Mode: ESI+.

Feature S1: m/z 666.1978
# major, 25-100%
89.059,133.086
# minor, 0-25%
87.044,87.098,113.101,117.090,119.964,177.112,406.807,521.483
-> Fragments with one fitting formula: 117.090 C6H13O2+, 89.059 C4H9O2+, 87.044 C4H7O2+. Often a marker: 89.059 (polyethylene glycol unit); isomers are possible. Formula candidates: C32H37NNaO11S+, score 0.13. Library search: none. Elutes at 0.1 min. Energy setting: 35.

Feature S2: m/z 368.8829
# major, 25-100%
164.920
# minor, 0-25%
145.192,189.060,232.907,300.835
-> Likely inorganic or metal-containing ion. This scan alone may not settle the call. Confidence 0.78. The spectrum may be mixed. Elutes at 0.7 min. Energy setting: 35.

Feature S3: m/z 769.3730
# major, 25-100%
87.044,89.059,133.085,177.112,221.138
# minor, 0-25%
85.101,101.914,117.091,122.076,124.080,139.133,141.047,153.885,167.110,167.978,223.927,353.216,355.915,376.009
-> Fragments with one fitting formula: 117.091 C6H13O2+, 89.059 C4H9O2+, 87.044 C4H7O2+, 85.101 C6H13+. Often a marker: 89.059 (polyethylene glycol unit); isomers are possible. No confident formula. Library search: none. Elutes at 0.4 min. Energy setting: 35.

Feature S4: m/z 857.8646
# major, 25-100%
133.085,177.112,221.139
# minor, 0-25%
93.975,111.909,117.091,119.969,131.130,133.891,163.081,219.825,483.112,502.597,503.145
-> Fragments with one fitting formula: 117.091 C6H13O2+. No confident formula. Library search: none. Elutes at 0.1 min. Energy setting: 35.

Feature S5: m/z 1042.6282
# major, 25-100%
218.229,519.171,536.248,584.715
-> [M+NH4]+ of C54H88O18; best candidate, uncertain: Elaiophylin, CCC1C(C)OC(O)(C(C)C(O)C(C)C2OC(=O)C=CC=CC(C)C(C(C)C(O)C(C)C3(O)CC(OC4CC(O)C(O)C(C)O4)C(CC)C(C)O3)OC(=O)C=CC=CC2C)CC1OC1CC(O)C(O)C(C)O1. Much of the strong signal is not assigned to this ion. Elutes at 0.4 min. Energy setting: 35.

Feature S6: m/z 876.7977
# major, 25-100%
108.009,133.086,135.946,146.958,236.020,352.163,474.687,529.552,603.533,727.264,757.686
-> Ion formula probably C55H106NO6+. This scan alone may not settle the call. Elutes at 0.9 min. Energy setting: 35.

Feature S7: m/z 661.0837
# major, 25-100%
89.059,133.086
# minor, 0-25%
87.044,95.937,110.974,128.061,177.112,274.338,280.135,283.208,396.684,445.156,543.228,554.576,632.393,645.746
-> Fragments with one fitting formula: 89.059 C4H9O2+, 87.044 C4H7O2+. Often a marker: 89.059 (polyethylene glycol unit); isomers are possible. No confident formula. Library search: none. Elutes at 0.2 min. Energy setting: 35.

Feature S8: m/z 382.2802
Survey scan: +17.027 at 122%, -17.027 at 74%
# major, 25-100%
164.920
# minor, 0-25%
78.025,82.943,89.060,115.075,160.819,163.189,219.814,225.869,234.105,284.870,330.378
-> Fragments with one fitting formula: 115.075 C6H11O2+, 89.060 C4H9O2+. No confident formula. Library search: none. Elutes at 0.1 min. Energy setting: 35.

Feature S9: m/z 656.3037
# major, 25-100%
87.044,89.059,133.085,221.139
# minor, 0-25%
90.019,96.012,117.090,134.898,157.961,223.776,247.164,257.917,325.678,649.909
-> Fragments with one fitting formula: 117.090 C6H13O2+, 89.059 C4H9O2+, 87.044 C4H7O2+. Often a marker: 89.059 (polyethylene glycol unit); isomers are possible. No confident formula. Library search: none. Elutes at 0.5 min. Energy setting: 35.

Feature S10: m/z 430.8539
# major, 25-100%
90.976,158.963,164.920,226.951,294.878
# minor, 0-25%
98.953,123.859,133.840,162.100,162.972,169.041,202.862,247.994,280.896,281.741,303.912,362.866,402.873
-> Likely inorganic or metal-containing ion. Confidence 0.65. The spectrum may be mixed. Elutes at 0.9 min. Energy setting: 35.

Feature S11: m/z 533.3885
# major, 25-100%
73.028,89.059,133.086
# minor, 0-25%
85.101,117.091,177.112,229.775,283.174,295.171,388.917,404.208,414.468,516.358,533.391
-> Fragments with one fitting formula: 117.091 C6H13O2+, 89.059 C4H9O2+, 85.101 C6H13+, 73.028 C3H5O2+. Often a marker: 89.059 (polyethylene glycol unit); isomers are possible. No confident formula. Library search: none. The spectrum may be mixed. Elutes at 0.8 min. Energy setting: 35.

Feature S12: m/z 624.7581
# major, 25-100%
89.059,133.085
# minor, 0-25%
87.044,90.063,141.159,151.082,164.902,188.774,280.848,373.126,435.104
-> Fragments with one fitting formula: 89.059 C4H9O2+, 87.044 C4H7O2+. Often a marker: 89.059 (polyethylene glycol unit); isomers are possible. No confident formula. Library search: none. Elutes at 0.1 min. Energy setting: 35.

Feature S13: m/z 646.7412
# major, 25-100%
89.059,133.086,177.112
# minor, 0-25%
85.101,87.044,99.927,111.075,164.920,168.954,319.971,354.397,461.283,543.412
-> Fragments with one fitting formula: 89.059 C4H9O2+, 87.044 C4H7O2+, 85.101 C6H13+. Often a marker: 89.059 (polyethylene glycol unit); isomers are possible. No confident formula. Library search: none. Elutes at 0.3 min. Energy setting: 35.

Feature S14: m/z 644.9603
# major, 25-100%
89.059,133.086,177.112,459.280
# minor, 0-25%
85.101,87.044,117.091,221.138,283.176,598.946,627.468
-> Fragments with one fitting formula: 117.091 C6H13O2+, 89.059 C4H9O2+, 87.044 C4H7O2+, 85.101 C6H13+. Often a marker: 89.059 (polyethylene glycol unit); isomers are possible. No confident formula. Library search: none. The spectrum may be mixed. Elutes at 0.3 min. Energy setting: 35.

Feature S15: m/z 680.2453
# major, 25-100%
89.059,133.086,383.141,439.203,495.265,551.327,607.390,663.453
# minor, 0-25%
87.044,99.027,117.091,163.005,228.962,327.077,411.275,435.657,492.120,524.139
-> Fragments with one fitting formula: 117.091 C6H13O2+, 89.059 C4H9O2+, 87.044 C4H7O2+. Often a marker: 89.059 (polyethylene glycol unit); isomers are possible. No confident formula. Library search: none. Elutes at 0.0 min. Energy setting: 35.

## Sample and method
Organism: Homo sapiens
Acquired on: Obitrap ID-X Tribrid
Time: 219 days post-mortem
Method: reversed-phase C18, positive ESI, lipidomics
Clinical group: deceased body donor
Decomposition stage: Skeletonised
Material: tibial bone
Data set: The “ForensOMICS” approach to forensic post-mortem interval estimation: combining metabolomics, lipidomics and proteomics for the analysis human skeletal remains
